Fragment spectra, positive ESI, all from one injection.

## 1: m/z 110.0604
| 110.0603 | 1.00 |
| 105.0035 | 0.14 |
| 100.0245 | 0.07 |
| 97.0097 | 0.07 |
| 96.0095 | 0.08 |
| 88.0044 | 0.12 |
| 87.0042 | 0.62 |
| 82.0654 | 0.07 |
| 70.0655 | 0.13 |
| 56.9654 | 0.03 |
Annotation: Best ion formula, uncertain: C6H8NO+. May be an in-source fragment. RT 4.2 min.

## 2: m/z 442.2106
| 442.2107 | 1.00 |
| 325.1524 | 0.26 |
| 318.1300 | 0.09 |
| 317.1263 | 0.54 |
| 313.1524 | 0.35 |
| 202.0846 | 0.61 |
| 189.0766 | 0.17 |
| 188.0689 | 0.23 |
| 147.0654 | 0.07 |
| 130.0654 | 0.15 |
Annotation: Likely formula C25H29N3O3 ([M+Na]+, ion C25H29N3NaO3+). RT 4.2 min.
Assigned peaks: m/z 130.0654 C9H8N+ | m/z 188.0689 C9H11NNaO2+ | m/z 189.0766 C9H12NNaO2+• | m/z 202.0846 C10H13NNaO2+ | m/z 313.1524 C16H22N2NaO3+ | m/z 317.1263 C18H18N2NaO2+ | m/z 325.1524 C17H22N2NaO3+ | m/z 442.2107 C25H29N3NaO3+ precursor

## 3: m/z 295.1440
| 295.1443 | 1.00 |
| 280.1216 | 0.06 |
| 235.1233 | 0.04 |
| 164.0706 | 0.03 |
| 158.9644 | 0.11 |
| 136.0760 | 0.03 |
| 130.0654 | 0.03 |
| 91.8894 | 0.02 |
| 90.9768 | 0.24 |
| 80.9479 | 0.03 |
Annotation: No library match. No formula scored well. Losses from the precursor: C2H4O2 to 235.1233. Fragments with one fitting formula: 136.0760 C8H10NO+, 130.0654 C9H8N+. RT 4.2 min.

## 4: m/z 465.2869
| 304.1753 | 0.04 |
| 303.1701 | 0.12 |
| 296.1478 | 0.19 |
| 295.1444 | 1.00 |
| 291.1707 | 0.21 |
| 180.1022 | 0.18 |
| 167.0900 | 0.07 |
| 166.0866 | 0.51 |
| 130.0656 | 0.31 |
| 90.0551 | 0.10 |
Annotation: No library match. Tentative formulas, best first: C27H37N4O3+, score 0.26. Fragments with one fitting formula: 130.0656 C9H8N+, 90.0551 C3H8NO2+. Commonly read as 130.0656 (indole methylene), though other structures fit. RT 4.2 min.

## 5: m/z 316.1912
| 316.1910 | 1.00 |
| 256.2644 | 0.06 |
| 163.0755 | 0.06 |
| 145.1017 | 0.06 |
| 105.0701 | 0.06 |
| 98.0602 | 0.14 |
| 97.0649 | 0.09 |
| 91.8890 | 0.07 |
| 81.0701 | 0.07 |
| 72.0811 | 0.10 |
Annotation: Best ion formula, uncertain: C19H26NO3+. RT 4.2 min.
Possible structures for C19H25NO3 [M+H]+ (probability): CCNC=C1C(=O)C=C(C2C(C)C=CC3CCCCC32)OC1=O (0.22) | CC12CCC3C(CC(=NO)C4=CC(=O)CCC43C)C1CCC2=O (0.07) | CC12CCC3C(CC(=O)C4=CC(=O)CCC43C)C1CCC(=O)N2 (0.06) | something else (0.65)
Assigned peaks: m/z 72.0811 C4H10N+ | m/z 81.0701 C6H9+ | m/z 97.0649 C6H9O+ | m/z 98.0602 C5H8NO+ | m/z 105.0701 C8H9+ | m/z 145.1017 C11H13+ | m/z 163.0755 C10H11O2+ | m/z 316.1910 C19H26NO3+ precursor

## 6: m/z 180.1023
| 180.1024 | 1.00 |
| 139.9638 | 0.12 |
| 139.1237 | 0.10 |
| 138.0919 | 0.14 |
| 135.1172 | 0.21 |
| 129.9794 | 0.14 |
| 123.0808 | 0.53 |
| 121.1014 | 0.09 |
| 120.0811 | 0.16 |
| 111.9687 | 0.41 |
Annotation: Likely formula C10H13NO2 ([M+H]+, ion C10H14NO2+). RT 4.2 min.

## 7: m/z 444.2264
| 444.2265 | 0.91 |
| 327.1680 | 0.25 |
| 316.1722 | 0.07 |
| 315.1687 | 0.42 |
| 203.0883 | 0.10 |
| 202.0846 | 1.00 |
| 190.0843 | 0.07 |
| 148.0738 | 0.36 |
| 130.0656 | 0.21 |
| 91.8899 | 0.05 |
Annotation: Best ion formula, uncertain: C25H31N3NaO3+. Class: Indoles and derivatives. RT 4.2 min.
Assigned peaks: m/z 130.0656 C9H8N+ | m/z 148.0738 C7H11NNaO+ | m/z 190.0843 C9H13NNaO2+ | m/z 202.0846 C10H13NNaO2+ | m/z 315.1687 C16H24N2NaO3+ | m/z 327.1680 C17H24N2NaO3+ | m/z 444.2265 C25H31N3NaO3+ precursor

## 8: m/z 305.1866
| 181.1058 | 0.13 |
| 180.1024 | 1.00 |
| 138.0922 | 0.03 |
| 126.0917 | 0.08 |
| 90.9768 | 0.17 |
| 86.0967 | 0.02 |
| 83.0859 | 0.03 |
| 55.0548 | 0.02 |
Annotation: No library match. Tentative formulas, best first: C17H25N2O3+, score 0.69. Top candidate: [M+H]+ of C17H24N2O3. Under C17H25N2O3+: peaks explained: 180.1024 C10H14NO2+, 126.0917 C7H12NO+. RT 4.2 min.

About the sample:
Sample origin: Homo sapiens
Instrument: Q Exactive
Preparation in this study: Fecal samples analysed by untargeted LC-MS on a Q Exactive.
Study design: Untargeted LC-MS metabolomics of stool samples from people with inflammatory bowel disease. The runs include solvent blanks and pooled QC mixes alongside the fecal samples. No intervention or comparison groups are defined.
Clinical group: inflammatory bowel disease
Material: feces
Title: IBD Stool Samples Metabolomics
Accession: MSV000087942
